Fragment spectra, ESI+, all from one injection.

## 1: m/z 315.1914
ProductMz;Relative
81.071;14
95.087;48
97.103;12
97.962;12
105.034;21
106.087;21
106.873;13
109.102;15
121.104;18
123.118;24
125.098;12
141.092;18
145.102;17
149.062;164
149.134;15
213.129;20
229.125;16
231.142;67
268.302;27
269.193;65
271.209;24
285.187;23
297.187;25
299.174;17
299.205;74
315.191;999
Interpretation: Best ion formula, uncertain: C15H27N2O5+. The call may need more than this one scan. RT = 5.3 min

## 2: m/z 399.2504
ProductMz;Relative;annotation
83.086;219;C6H11+
84.090;12;
89.061;14;
98.985;182;H4O4P+
101.061;14;
101.072;14;
101.096;380;C6H13O+ (*CCOCCCC)
102.101;21;
109.103;14;
111.045;25;
121.066;13;
125.001;55;
129.056;16;
133.103;11;
143.010;166;C2H8O5P+
147.067;44;
172.134;11;
199.073;999;C6H16O5P+
200.076;91;
243.102;48;
296.300;58;
299.130;18;
299.161;395;
300.170;70;
311.298;19;
331.191;12;
331.227;56;
343.227;46;
355.192;15;
380.322;24;
381.319;18;
399.250;105;precursor
Interpretation: [M+H]+ of C18H39O7P, probably Tri(butoxyethyl)phosphate, CCCCOCCOP(=O)(OCCOCCCC)OCCOCCCC. Likely class: Organic phosphoric acids and derivatives. RT = 5.3 min.
Ranked candidates for C18H39O7P [M+H]+: Tri(butoxyethyl)phosphate, CCCCOCCOP(=O)(OCCOCCCC)OCCOCCCC: 0.89; something else: 0.11

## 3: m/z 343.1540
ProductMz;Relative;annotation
81.070;24;
83.086;14;
95.016;28;
95.049;17;
95.086;30;
105.034;676;C7H5O+
106.037;66;
109.101;17;
163.075;999;C10H11O2+
164.079;119;
Interpretation: Tentatively Di(propylene glycol) dibenzoate, CC(COCC(C)OC(=O)c1ccccc1)OC(=O)c1ccccc1 (C20H22O5, [M+H]+). RT = 5.4 min.
Ranked candidates for C20H22O5 [M+H]+: Di(propylene glycol) dibenzoate, CC(COCC(C)OC(=O)c1ccccc1)OC(=O)c1ccccc1: 0.61; 2-(2-benzoyloxypropoxy)propyl benzoate, CC(COC(=O)c1ccccc1)OCC(C)OC(=O)c1ccccc1: 0.11; 3-(3-benzoyloxypropoxy)propyl benzoate, O=C(OCCCOCCCOC(=O)c1ccccc1)c1ccccc1: 0.10; 2-(1-benzoyloxypropan-2-yloxy)propyl benzoate, CC(COC(=O)c1ccccc1)OC(C)COC(=O)c1ccccc1: 0.09; something else: 0.09

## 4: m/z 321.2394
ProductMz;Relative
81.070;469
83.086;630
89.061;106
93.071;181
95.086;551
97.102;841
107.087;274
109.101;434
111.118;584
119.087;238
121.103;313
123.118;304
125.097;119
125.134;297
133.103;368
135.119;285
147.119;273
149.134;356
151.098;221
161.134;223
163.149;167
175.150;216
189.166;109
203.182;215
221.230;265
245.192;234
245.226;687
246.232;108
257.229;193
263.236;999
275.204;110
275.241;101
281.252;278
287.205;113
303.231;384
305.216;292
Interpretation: Precursor loses H2O to 303.231. Small ions: 151.098 C7H11N4+, 125.097 C8H13O+, 109.101 C8H13+, 97.102 C7H13+, 95.086 C7H11+, 93.071 C7H9+, 83.086 C6H11+, 81.070 C6H9+. Formula: undetermined. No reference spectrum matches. RT = 5.3 min

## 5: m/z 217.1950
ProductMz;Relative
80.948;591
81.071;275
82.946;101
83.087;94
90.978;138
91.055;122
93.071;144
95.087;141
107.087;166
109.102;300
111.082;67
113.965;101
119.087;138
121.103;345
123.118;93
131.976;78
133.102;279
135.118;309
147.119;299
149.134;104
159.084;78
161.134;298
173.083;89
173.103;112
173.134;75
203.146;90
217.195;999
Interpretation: Composition C16H25+; not identified further. A better scan would help confirm this. RT = 5.3 min

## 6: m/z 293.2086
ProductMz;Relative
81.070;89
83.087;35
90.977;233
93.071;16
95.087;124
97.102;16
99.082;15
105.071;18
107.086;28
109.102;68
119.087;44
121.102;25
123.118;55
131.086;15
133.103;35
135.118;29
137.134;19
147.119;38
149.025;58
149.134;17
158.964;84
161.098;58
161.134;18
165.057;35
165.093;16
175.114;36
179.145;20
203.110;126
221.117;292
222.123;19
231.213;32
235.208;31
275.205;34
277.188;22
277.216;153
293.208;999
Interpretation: Best ion formula, uncertain: C16H30NaO3+. Another ion of the same compound would help confirm this. RT = 5.3 min

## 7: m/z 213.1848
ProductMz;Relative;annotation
81.070;382;C6H9+
83.086;825;C6H11+
84.090;45;
85.066;47;C5H9O+
85.102;166;C6H13+
88.076;187;
91.056;77;
93.070;234;C7H9+
95.086;434;C7H11+
97.065;185;C6H9O+
97.102;999;C7H13+
98.106;46;
99.081;45;C6H11O+
101.061;126;
107.086;275;C8H11+
109.101;278;C8H13+
111.081;155;C7H11O+
111.117;443;C8H15+
113.097;46;C7H13O+
121.101;456;
123.117;159;C9H15+ (C4H10O2 lost)
125.096;355;C8H13O+ (C5H12O lost)
129.093;90;
131.930;55;
135.119;256;
137.134;92;
139.112;220;C9H15O+ (C4H10O lost)
149.134;47;C11H17+ (C2H8O2 lost)
149.942;283;
153.166;119;
177.164;796;C13H21+ (2 H2O lost)
178.169;129;
195.174;671;C13H23O+ (H2O lost)
196.180;76;
197.135;45;
213.188;172;precursor
Interpretation: [M+H]+ of C13H24O2; a weak lead is delta-Tridecalactone, CCCCCCCCC1CCCC(=O)O1 or something close to it. Likely class: Lactones. RT = 5.3 min

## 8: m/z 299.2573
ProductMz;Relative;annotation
81.070;599;C6H9+
83.086;889;C6H11+
93.071;122;C7H9+
95.086;646;C7H11+
97.066;135;C6H9O+
97.102;999;C7H13+
105.071;152;C8H9+
107.086;288;C8H11+
109.102;527;C8H13+
111.082;108;C7H11O+
111.117;446;C8H15+
119.086;227;C9H11+
121.101;321;C9H13+
123.117;299;C9H15+
125.134;160;
133.101;330;C10H13+
135.117;249;C10H15+
137.133;216;C10H17+
147.117;297;C11H15+
149.132;272;C11H17+
151.114;188;
161.135;243;
163.148;223;C12H19+
165.130;157;
167.145;112;
175.149;218;
179.145;120;
189.166;120;
245.230;455;
255.178;151;
263.237;481;C18H31O+ (2 H2O lost)
264.244;163;
282.279;609;
283.174;192;
283.209;144;
283.287;139;
Interpretation: C18H35O3+; most likely C18H34O3 as [M+H]+. No structure assigned. RT = 5.3 min.
Ranked candidates for C18H34O3 [M+H]+: FA 18:1+1O, CCCCCCCCC1OC1CCCCCCCC(=O)O: 0.30; 10-Oxooctadecanoic acid, CCCCCCCCC(=O)CCCCCCCCC(=O)O: 0.05; 12-Oxooctadecanoic acid, CCCCCCC(=O)CCCCCCCCCCC(=O)O: 0.04; something else: 0.61

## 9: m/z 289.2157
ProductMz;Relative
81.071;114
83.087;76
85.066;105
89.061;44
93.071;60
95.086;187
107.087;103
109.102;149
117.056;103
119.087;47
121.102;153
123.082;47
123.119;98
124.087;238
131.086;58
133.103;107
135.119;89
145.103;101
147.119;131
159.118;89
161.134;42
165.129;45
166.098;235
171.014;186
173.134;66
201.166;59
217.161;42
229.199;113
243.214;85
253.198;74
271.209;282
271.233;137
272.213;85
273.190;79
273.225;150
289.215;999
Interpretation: Small ions: 131.086 C10H11+, 121.102 C9H13+, 119.087 C9H11+, 109.102 C8H13+, 95.086 C7H11+, 93.071 C7H9+, 89.061 C4H9O2+. Often a marker: 89.061 (polyethylene glycol unit); isomers are possible. Formula: undetermined. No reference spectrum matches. RT = 5.3 min

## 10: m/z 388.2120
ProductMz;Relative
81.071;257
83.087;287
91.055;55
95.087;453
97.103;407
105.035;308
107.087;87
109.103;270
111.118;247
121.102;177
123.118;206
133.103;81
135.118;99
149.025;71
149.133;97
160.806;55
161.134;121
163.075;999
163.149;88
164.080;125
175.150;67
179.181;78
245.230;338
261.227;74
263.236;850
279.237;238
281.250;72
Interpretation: Composition C22H30NO5+; not identified further. A better scan would help confirm this. RT = 5.3 min

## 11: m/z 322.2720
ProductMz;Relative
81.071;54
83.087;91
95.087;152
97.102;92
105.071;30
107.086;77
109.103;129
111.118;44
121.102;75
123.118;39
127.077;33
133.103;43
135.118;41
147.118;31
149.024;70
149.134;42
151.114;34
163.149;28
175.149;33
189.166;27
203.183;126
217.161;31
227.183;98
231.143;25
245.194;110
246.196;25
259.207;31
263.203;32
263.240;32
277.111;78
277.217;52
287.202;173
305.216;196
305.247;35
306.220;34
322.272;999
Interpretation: Precursor loses NH3 to 305.247. Small ions: 121.102 C9H13+, 107.086 C8H11+, 83.087 C6H11+. Formula: undetermined. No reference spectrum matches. RT = 5.3 min

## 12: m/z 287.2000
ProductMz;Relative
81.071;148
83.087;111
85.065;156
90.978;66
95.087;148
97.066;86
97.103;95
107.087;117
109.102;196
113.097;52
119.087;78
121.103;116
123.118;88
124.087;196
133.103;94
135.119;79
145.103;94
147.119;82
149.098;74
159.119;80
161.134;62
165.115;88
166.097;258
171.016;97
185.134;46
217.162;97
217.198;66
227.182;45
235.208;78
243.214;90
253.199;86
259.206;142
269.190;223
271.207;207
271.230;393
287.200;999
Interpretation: Best ion formula, uncertain: C19H27O2+. A better scan would help confirm this. RT = 5.3 min

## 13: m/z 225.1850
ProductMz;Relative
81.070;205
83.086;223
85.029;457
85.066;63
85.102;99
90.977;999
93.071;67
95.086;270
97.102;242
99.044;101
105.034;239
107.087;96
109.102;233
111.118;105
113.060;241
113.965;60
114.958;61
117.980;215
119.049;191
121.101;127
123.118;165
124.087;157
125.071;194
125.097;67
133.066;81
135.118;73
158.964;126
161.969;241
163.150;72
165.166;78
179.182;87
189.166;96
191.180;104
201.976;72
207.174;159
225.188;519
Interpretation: Small ions: 121.101 C9H13+, 109.102 C8H13+, 99.044 C5H7O2+, 97.102 C7H13+, 95.086 C7H11+, 85.029 C4H5O2+, 83.086 C6H11+, 81.070 C6H9+. Formula: undetermined. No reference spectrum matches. RT = 5.3 min

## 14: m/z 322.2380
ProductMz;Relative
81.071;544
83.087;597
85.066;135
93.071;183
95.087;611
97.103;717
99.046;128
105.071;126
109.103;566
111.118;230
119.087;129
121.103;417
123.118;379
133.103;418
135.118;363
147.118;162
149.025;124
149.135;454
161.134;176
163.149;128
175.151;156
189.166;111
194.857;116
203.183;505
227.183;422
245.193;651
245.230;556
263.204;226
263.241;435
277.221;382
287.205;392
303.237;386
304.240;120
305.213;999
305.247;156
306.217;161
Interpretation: Best ion formula, uncertain: C19H32NO3+. Another ion of the same compound would help confirm this. RT = 5.3 min

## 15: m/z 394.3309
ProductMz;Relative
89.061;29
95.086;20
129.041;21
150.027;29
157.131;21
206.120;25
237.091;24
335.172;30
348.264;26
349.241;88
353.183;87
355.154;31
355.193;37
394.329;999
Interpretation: Small ions: 95.086 C7H11+, 89.061 C4H9O2+. Often a marker: 89.061 (polyethylene glycol unit); isomers are possible. Formula: undetermined. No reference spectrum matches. RT = 5.3 min

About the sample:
Listed for the study as a whole: Homo sapiens, environmental samples
MS platform: Orbitrap (Q-Exactive)
Study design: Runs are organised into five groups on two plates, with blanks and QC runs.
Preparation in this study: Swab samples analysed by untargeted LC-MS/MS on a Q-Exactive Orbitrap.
Material: swab
Repository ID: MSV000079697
